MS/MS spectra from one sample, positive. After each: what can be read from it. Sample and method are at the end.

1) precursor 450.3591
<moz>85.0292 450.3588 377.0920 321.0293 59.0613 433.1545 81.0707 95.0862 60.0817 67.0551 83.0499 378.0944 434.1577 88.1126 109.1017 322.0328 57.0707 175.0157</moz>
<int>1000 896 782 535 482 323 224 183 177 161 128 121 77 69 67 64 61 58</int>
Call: The ion is C27H48NO4+. RT 3.6 min.

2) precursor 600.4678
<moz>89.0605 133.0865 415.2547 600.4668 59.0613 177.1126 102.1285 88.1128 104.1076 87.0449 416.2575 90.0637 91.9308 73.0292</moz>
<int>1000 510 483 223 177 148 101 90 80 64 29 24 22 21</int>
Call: [M+NH4]+ of C30H62O10; probably Polidocanol, CCCCCCCCCCCCOCCOCCOCCOCCOCCOCCOCCOCCOCCO or a near isomer. Class: Organooxygen compounds. RT 3.5 min.
Annotated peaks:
  87.0449: C4H7O2+
  89.0605: C4H9O2+
  133.0865: C6H13O3+
  177.1126: C8H17O4+
  415.2547: C18H39O10+
  600.4668: C30H66NO10+ precursor
Candidates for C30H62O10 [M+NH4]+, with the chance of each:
  Polidocanol, CCCCCCCCCCCCOCCOCCOCCOCCOCCOCCOCCOCCOCCO: 0.83
  none of these: 0.17

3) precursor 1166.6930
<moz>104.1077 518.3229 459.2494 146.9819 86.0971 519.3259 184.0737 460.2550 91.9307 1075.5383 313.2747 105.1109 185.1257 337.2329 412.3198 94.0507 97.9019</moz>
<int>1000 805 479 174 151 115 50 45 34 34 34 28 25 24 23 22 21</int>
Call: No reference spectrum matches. No confident formula. By mass alone: 104.1077 C5H14NO+, 86.0971 C5H12N+. Commonly read as 104.1077 (choline), though other structures fit. RT 3.9 min.

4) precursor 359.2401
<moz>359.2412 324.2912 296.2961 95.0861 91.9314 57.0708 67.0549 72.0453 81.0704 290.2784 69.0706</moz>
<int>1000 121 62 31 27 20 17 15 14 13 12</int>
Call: The ion is C17H36NaO6+. Another ion of the same compound would help confirm this. RT 4.2 min.

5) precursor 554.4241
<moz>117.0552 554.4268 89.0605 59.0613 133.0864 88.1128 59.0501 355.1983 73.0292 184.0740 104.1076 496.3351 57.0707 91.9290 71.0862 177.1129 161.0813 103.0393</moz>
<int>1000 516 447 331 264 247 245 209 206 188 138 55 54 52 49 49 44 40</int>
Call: Best ion formula, uncertain: C28H60NO9+. RT 4.4 min.
Annotated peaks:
  57.0707: C4H9+
  59.0501: C3H7O+
  71.0862: C5H11+
  73.0292: C3H5O2+
  89.0605: C4H9O2+
  117.0552: C5H9O3+
  133.0864: C6H13O3+
  161.0813: C7H13O4+
  177.1129: C8H17O4+
  355.1983: C15H31O9+
  554.4268: C28H60NO9+ precursor

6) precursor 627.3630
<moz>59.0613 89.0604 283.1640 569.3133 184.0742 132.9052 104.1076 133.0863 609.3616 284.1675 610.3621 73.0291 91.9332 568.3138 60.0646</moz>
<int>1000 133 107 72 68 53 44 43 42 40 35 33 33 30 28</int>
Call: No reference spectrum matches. No confident formula. By mass alone: 89.0604 C4H9O2+, 59.0613 C2H7N2+. RT 3.6 min.

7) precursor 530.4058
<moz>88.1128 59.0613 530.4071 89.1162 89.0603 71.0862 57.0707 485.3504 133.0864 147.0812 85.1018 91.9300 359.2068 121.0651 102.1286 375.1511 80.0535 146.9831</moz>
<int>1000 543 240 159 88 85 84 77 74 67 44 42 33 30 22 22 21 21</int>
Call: Best ion formula, uncertain: C29H56NO7+. RT 3.4 min.
Annotated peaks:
  57.0707: C4H9+
  71.0862: C5H11+
  85.1018: C6H13+
  147.0812: C10H11O+
  485.3504: C27H49O7+
  530.4071: C29H56NO7+ precursor

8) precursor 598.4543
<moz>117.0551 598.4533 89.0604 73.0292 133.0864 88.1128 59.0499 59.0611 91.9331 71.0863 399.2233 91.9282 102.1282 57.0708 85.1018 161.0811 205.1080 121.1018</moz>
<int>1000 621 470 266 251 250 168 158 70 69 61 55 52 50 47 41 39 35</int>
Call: Best ion formula, uncertain: C30H64NO10+. RT 4.4 min.
Annotated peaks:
  57.0708: C4H9+
  59.0499: C3H7O+
  71.0863: C5H11+
  73.0292: C3H5O2+
  85.1018: C6H13+
  89.0604: C4H9O2+
  117.0551: C5H9O3+
  133.0864: C6H13O3+
  161.0811: C7H13O4+
  399.2233: C17H35O10+
  598.4533: C30H64NO10+ precursor

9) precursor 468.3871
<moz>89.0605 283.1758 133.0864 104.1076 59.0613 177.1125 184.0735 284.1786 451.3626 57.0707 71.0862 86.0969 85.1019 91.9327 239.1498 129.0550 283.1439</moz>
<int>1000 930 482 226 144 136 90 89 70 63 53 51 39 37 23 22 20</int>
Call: Best ion formula, uncertain: C24H54NO7+. Class: Organooxygen compounds. RT 3.9 min.
Annotated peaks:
  57.0707: C4H9+
  71.0862: C5H11+
  283.1758: C12H27O7+
  451.3626: C24H51O7+

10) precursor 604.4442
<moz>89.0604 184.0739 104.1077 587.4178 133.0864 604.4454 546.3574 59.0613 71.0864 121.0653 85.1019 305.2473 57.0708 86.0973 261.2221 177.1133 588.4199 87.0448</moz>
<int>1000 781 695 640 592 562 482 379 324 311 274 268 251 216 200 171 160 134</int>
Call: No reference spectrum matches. No confident formula. Neutral losses: NH3 to 587.4178. By mass alone: 104.1077 C5H14NO+, 89.0604 C4H9O2+, 87.0448 C4H7O2+, 86.0973 C5H12N+, 85.1019 C6H13+, 71.0864 C5H11+, 59.0613 C2H7N2+, 57.0708 C4H9+. Commonly read as 104.1077 (choline), 89.0604 (polyethylene glycol unit), though other structures fit. RT 3.7 min.

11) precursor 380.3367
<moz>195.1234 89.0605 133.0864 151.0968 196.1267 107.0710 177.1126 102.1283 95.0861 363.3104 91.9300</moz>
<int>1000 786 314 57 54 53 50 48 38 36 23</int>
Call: [M+NH4]+ of C20H42O5; a weak lead is 3,6,9,12-Tetraoxatetracosan-1-ol, CCCCCCCCCCCCOCCOCCOCCOCCO or something close to it. RT 4.0 min.
Annotated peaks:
  107.0710: C4H11O3+
  151.0968: C6H15O4+
  195.1234: C8H19O5+
Candidates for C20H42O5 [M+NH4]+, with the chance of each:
  3,6,9,12-Tetraoxatetracosan-1-ol, CCCCCCCCCCCCOCCOCCOCCOCCO: 0.69
  2-[2-[2-(2-dodecan-2-yloxyethoxy)ethoxy]ethoxy]ethanol, CCCCCCCCCCC(C)OCCOCCOCCOCCO: 0.09
  2-[2-[2-(2-dodecan-3-yloxyethoxy)ethoxy]ethoxy]ethanol, CCCCCCCCCC(CC)OCCOCCOCCOCCO: 0.06
  none of these: 0.16

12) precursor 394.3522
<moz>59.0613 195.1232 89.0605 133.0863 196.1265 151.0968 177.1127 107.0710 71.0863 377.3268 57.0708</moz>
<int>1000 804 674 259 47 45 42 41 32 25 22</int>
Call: Likely formula C21H44O5 ([M+NH4]+, ion C21H48NO5+). Class: Organooxygen compounds. RT 4.4 min.
Annotated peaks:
  107.0710: C4H11O3+
  151.0968: C6H15O4+
  195.1232: C8H19O5+
Candidates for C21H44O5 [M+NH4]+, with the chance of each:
  2-[2-[2-(2-tridecoxyethoxy)ethoxy]ethoxy]ethanol, CCCCCCCCCCCCCOCCOCCOCCOCCO: 0.31
  CCCCCCCCCCCC(C)OCCOCCOCCOCCO (in silico): 0.03
  none of these: 0.66

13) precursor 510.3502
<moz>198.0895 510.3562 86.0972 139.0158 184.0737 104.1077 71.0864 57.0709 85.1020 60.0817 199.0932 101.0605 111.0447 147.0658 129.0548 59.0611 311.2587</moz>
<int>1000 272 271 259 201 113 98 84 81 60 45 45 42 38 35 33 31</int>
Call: Best ion formula, uncertain: C25H53NO7P+. RT 3.9 min.
Annotated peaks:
  57.0709: C4H9+
  60.0817: C3H10N+
  71.0864: C5H11+
  85.1020: C6H13+
  86.0972: C5H12N+
  101.0605: C5H9O2+
  104.1077: C5H14NO+
  111.0447: C6H7O2+
  139.0158: C3H8O4P+
  184.0737: C5H15NO4P+
  198.0895: C6H17NO4P+
  510.3562: C25H53NO7P+ precursor
Candidates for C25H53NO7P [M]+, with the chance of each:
  CCCCCCCCCCCCCCCC(=O)OCC(O)COP(=O)(OC)OCC[N+](C)(C)C: 0.33
  none of these: 0.67

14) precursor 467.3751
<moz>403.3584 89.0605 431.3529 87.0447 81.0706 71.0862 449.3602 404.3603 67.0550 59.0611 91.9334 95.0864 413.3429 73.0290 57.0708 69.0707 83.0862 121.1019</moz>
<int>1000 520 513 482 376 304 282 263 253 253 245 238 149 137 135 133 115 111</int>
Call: Best ion formula, uncertain: C28H51O5+. This scan alone may not settle the call. RT 4.4 min.
Annotated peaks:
  57.0708: C4H9+
  67.0550: C5H7+
  69.0707: C5H9+
  71.0862: C5H11+
  73.0290: C3H5O2+
  81.0706: C6H9+
  83.0862: C6H11+
  87.0447: C4H7O2+
  95.0864: C7H11+
  121.1019: C9H13+
  403.3584: C27H47O2+
  413.3429: C28H45O2+
  431.3529: C28H47O3+

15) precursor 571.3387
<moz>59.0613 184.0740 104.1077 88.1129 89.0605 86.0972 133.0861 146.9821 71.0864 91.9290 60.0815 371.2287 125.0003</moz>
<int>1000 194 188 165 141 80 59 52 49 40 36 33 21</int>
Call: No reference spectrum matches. No confident formula. By mass alone: 104.1077 C5H14NO+, 89.0605 C4H9O2+, 88.1129 C5H14N+, 86.0972 C5H12N+, 59.0613 C2H7N2+. Commonly read as 104.1077 (choline), though other structures fit. RT 4.0 min.

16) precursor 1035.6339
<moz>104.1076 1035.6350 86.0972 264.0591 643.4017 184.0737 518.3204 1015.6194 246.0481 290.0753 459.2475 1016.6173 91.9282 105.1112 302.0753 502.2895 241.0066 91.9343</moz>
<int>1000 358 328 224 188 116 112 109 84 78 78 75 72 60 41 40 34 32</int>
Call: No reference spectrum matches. No confident formula. By mass alone: 104.1076 C5H14NO+, 86.0972 C5H12N+. Commonly read as 104.1076 (choline), though other structures fit. RT 3.8 min.

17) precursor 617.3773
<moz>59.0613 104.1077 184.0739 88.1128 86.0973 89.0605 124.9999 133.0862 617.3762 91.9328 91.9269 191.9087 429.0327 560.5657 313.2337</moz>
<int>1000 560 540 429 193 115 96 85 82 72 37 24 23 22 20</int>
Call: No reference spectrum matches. No confident formula. By mass alone: 104.1077 C5H14NO+, 89.0605 C4H9O2+, 88.1128 C5H14N+, 86.0973 C5H12N+, 59.0613 C2H7N2+. Commonly read as 104.1077 (choline), though other structures fit. RT 4.0 min.

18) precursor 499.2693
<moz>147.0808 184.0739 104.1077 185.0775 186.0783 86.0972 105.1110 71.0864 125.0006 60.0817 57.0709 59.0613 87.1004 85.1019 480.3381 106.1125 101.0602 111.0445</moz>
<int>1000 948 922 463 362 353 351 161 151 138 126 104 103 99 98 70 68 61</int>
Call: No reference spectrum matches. No confident formula. By mass alone: 104.1077 C5H14NO+, 86.0972 C5H12N+, 85.1019 C6H13+, 71.0864 C5H11+, 60.0817 C3H10N+, 59.0613 C2H7N2+, 57.0709 C4H9+. Commonly read as 104.1077 (choline), though other structures fit. RT 4.2 min.

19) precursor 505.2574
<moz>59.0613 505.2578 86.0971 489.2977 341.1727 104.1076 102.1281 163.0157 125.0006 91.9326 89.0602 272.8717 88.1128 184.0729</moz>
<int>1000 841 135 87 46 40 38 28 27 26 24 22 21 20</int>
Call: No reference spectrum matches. Tentative formulas, best first: C27H38KN4O3+, score 0.76. The first would be C27H38N4O3 as [M+K]+. Assuming C27H38KN4O3+: peaks explained: 86.0971 C5H12N+, 59.0613 C2H7N2+. RT 4.1 min.

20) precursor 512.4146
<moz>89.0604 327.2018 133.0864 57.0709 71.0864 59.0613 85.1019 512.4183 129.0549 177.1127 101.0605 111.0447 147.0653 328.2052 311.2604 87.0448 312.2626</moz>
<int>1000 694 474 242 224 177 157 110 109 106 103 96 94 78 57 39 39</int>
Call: [M+NH4]+ of C26H54O8; a weak lead is Dodecylheptaglycol, CCCCCCCCCCCCOCCOCCOCCOCCOCCOCCOCCO or something close to it. RT 3.7 min.
Annotated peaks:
  57.0709: C4H9+
  71.0864: C5H11+
  85.1019: C6H13+
  89.0604: C4H9O2+
  101.0605: C5H9O2+
  111.0447: C6H7O2+
  129.0549: C6H9O3+
  133.0864: C6H13O3+
  147.0653: C6H11O4+
  177.1127: C8H17O4+
  327.2018: C14H31O8+
  512.4183: C26H58NO8+ precursor
Candidates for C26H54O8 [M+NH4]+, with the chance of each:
  Dodecylheptaglycol, CCCCCCCCCCCCOCCOCCOCCOCCOCCOCCOCCO: 0.66
  none of these: 0.34

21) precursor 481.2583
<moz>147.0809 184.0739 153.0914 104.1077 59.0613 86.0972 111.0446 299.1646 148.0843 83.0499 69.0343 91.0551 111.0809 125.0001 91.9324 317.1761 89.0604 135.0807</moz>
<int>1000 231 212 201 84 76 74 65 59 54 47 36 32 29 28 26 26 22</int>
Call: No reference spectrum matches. No confident formula. By mass alone: 104.1077 C5H14NO+, 86.0972 C5H12N+, 59.0613 C2H7N2+. Commonly read as 104.1077 (choline), though other structures fit. RT 3.5 min.

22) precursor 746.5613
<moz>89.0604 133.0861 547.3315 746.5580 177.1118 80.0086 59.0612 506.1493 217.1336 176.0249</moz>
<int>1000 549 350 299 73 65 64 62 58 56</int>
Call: Best ion formula, uncertain: C37H80NO13+. RT 3.9 min.
Annotated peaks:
  89.0604: C4H9O2+
  133.0861: C6H13O3+
  177.1118: C8H17O4+
  547.3315: C24H51O13+
Candidates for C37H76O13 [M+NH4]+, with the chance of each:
  CCCCCCCCCCCCCOCCOCCOCCOCCOCCOCCOCCOCCOCCOCCOCCOCCO: 0.16
  CCCCCCCCCCCC(C)OCCOCCOCCOCCOCCOCCOCCOCCOCCOCCOCCOCCO (in silico): 0.06
  none of these: 0.78

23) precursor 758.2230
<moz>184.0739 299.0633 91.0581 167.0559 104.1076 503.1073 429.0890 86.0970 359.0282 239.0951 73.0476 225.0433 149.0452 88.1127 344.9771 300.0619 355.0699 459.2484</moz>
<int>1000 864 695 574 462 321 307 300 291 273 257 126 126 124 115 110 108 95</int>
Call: Likely siloxane background ion. RT 3.9 min.

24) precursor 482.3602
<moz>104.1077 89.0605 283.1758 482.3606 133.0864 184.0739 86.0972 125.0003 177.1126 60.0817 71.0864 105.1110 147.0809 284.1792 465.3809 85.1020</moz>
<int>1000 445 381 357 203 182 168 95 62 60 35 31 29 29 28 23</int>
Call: A weak lead: LPC O-16:0, C24H52NO6P, [M+H]+. RT 4.4 min.
Annotated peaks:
  60.0817: C3H10N+
  86.0972: C5H12N+
  104.1077: C5H14NO+
  125.0003: C2H6O4P+
  184.0739: C5H15NO4P+
  482.3606: C24H53NO6P+ precursor

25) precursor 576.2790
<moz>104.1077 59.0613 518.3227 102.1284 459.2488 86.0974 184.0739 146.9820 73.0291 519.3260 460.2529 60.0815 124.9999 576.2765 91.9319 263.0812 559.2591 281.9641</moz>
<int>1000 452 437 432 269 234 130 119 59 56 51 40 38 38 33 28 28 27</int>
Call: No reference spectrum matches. No confident formula. By mass alone: 104.1077 C5H14NO+, 102.1284 C6H16N+, 86.0974 C5H12N+, 73.0291 C3H5O2+, 59.0613 C2H7N2+. Commonly read as 104.1077 (choline), though other structures fit. RT 3.7 min.

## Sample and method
Species: Homo sapiens
Mass spectrometer: Q-Exactive
Preparation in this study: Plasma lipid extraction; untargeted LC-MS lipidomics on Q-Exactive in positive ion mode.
Clinical group: normal control
Method: positive mode LC-MS, Q-Exactive
Material: plasma
Project: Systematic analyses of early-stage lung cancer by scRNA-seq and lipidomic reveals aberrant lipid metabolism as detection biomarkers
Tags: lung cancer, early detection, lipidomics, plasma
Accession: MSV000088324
